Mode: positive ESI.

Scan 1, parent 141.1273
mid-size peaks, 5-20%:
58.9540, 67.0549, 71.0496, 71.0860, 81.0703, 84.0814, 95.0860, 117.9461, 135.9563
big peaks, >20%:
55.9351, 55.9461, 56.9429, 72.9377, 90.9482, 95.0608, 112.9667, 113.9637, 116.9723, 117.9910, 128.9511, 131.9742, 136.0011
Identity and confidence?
Best ion formula, uncertain: C9H17O+. Much of the strong signal is not assigned to this ion. Eluted at 14 s.

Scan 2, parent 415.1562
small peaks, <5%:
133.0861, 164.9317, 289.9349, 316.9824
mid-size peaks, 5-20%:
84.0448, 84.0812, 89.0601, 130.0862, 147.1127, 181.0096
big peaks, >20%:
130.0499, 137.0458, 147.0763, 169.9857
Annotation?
Fragments with one fitting formula: 147.1127 C6H15N2O2+, 147.0763 C5H11N2O3+, 130.0499 C5H8NO3+, 89.0601 C4H9O2+, 84.0812 C5H10N+, 84.0448 C4H6NO+. Candidate ion formulas, none certain: C15H23N6O8+ 0.36. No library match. Eluted at 20 s.

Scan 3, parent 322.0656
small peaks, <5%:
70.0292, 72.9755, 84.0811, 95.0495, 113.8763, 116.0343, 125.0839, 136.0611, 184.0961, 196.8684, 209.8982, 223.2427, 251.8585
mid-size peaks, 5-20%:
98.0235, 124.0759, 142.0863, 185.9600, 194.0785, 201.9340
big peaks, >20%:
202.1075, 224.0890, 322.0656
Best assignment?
Likely Phosphopantothenic acid, CC(C)(COP(=O)(O)O)C(O)C(=O)NCCC(=O)O (C9H18NO8P, [M+Na]+). (p = 0.76). Eluted at 26 s.
Fragment ions: 70.0292: C3H4NO+; 98.0235: C4H4NO2+; 116.0343: C4H6NO3+ from *C(=O)NCCC(=O)O; 124.0759: C7H10NO+; 136.0611: C4H10NO4+; 142.0863: C7H12NO2+; 194.0785: C8H13NNaO3+; 224.0890: C9H15NNaO4+ loss of H3PO4; 322.0656: C9H18NNaO8P+ (precursor)
Candidates for C9H18NO8P [M+Na]+, with the chance of each: Phosphopantothenic acid, CC(C)(COP(=O)(O)O)C(O)C(=O)NCCC(=O)O 0.76; CC(C)(CO)C(O)C(=O)NCCC(=O)OP(=O)(O)O 0.03; other 0.21

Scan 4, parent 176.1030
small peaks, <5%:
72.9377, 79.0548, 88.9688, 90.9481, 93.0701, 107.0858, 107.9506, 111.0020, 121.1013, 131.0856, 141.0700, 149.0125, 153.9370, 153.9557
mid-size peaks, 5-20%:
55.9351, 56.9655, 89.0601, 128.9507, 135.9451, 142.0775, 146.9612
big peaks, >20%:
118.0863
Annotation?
Ion C6H14N3O3+, likely [M+H]+ of C6H13N3O3; structure open. (p = 0.80). Eluted at 31 s.
Fragment ions: 89.0601: C4H9O2+ loss of C2H5N3O; 118.0863: C5H12NO2+ loss of CH2N2O

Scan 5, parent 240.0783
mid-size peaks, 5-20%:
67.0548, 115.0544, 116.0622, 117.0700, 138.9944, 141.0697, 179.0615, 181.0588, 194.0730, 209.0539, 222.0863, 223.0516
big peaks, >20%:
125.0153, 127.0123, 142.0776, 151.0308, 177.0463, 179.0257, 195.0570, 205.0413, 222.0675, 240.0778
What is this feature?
Likely Hydroxynorketamine, NC1(c2ccccc2Cl)CCCC(O)C1=O (C12H14ClNO2, [M+H]+). (p = 0.71). Eluted at 42 s.
Fragment ions: 67.0548: C5H7+; 115.0544: C9H7+; 116.0622: C9H8+•; 117.0700: C9H9+; 125.0153: C7H6Cl+ chlorobenzyl; 138.9944: C7H4ClO+; 141.0697: C11H9+ loss of CH6ClNO2; 142.0776: C11H10+•; 151.0308: C9H8Cl+ loss of C3H7NO2; 177.0463: C11H10Cl+ loss of CH5NO2; 179.0257: C10H8ClO+ loss of C2H7NO; 194.0730: C11H13ClN+ loss of CH2O2; 195.0570: C11H12ClO+ loss of CH3NO; 205.0413: C12H10ClO+ loss of H2O + NH3; 222.0675: C12H13ClNO+ loss of H2O; 223.0516: C12H12ClO2+ loss of NH3; 240.0778: C12H15ClNO2+ (precursor)
Candidates for C12H14ClNO2 [M+H]+, with the chance of each: Hydroxynorketamine, NC1(c2ccccc2Cl)CCCC(O)C1=O 0.71; 2-amino-2-(2-chlorophenyl)-5-hydroxycyclohexan-1-one, NC1(c2ccccc2Cl)CCC(O)CC1=O 0.05; other 0.24

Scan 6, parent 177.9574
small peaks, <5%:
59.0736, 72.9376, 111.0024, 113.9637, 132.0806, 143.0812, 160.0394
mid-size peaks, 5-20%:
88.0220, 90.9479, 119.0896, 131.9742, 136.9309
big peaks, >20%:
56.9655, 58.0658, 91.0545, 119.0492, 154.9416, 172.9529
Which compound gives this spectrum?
Reads as inorganic or metal-containing ion. (p = 0.80). Eluted at 43 s.

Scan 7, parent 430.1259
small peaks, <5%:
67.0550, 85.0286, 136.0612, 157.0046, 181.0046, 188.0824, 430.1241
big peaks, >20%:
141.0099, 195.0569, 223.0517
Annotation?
Candidate ion formulas, none certain: C19H25ClNO8+ 0.16. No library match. Eluted at 44 s.

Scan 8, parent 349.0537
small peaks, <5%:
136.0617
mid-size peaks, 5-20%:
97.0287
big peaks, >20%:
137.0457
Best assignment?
Tentatively Inosine-5'-monophosphate, O=c1nc[nH]c2c1ncn2C1OC(COP(=O)(O)O)C(O)C1O (C10H13N4O8P, [M+H]+). (p = 0.68). Eluted at 48 s.
Fragment ions: 97.0287: C5H5O2+; 137.0457: C5H5N4O+
Candidates for C10H13N4O8P [M+H]+, with the chance of each: Inosine-5'-monophosphate, O=c1nc[nH]c2c1ncn2C1OC(COP(=O)(O)O)C(O)C1O 0.68; other 0.32

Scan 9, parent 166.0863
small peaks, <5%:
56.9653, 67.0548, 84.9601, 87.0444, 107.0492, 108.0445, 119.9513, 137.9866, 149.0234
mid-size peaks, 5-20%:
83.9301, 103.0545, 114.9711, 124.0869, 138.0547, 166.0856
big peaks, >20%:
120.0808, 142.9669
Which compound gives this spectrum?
Likely Phenylalanine, NC(Cc1ccccc1)C(=O)O (C9H11NO2, [M+H]+). Likely class: Carboxylic acids and derivatives. (p = 0.87). Eluted at 92 s.
Fragment ions: 67.0548: C5H7+ loss of C4H5NO2; 103.0545: C8H7+ loss of CH5NO2; 120.0808: C8H10N+ phenylalanine immonium; 138.0547: C7H8NO2+ loss of C2H4; 166.0856: C9H12NO2+ (precursor)
Candidates for C9H11NO2 [M+H]+, with the chance of each: Phenylalanine, NC(Cc1ccccc1)C(=O)O 0.87; other 0.13

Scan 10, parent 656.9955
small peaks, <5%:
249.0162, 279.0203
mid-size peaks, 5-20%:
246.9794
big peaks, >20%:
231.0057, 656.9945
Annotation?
Candidate ion formulas, none certain: C20H18O23P+ 0.20; C14H19N4O22P2+ 0.10; C22H18KO21+ 0.08. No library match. Eluted at 105 s.

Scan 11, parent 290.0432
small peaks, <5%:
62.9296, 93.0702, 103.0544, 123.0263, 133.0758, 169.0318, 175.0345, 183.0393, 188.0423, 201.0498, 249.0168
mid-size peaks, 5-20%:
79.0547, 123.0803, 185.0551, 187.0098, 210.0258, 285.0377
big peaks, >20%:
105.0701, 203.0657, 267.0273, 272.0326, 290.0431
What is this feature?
Losses from the precursor: H2O to 272.0326. Fragments with one fitting formula: 105.0701 C8H9+, 103.0544 C8H7+, 79.0547 C6H7+. No confident formula. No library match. Eluted at 109 s.

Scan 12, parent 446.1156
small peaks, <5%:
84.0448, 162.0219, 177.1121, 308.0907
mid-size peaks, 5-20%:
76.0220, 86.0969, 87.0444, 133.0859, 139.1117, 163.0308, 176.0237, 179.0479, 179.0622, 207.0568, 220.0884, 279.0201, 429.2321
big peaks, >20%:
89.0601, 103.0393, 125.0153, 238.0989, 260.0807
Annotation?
Fragments with one fitting formula: 103.0393 C4H7O3+, 89.0601 C4H9O2+, 87.0444 C4H7O2+, 86.0969 C5H12N+. No confident formula. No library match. Eluted at 133 s.

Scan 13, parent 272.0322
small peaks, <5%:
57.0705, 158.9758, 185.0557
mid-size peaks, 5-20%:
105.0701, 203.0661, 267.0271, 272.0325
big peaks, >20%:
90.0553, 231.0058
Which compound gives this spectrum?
Fragments with one fitting formula: 105.0701 C8H9+, 90.0553 C3H8NO2+. No confident formula. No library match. Eluted at 144 s.

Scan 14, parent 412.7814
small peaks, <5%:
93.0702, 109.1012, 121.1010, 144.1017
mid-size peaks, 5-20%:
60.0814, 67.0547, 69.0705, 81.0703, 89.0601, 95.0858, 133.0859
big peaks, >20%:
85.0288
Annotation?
Fragments with one fitting formula: 95.0858 C7H11+, 89.0601 C4H9O2+, 85.0288 C4H5O2+, 81.0703 C6H9+, 69.0705 C5H9+, 67.0547 C5H7+, 60.0814 C3H10N+. No confident formula. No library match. Eluted at 157 s.

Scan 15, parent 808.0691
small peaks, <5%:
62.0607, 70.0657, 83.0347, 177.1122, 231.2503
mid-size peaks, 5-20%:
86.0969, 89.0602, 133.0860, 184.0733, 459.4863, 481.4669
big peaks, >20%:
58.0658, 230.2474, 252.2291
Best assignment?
Fragments with one fitting formula: 89.0602 C4H9O2+, 86.0969 C5H12N+, 58.0658 C3H8N+. No confident formula. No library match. Eluted at 158 s.

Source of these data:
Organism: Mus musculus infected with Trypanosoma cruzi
MS platform: q-exactive plus
Health: chronic Chagas disease
Treatment: Trypanosoma cruzi infection
Material: left ventricle, outer wall
Project: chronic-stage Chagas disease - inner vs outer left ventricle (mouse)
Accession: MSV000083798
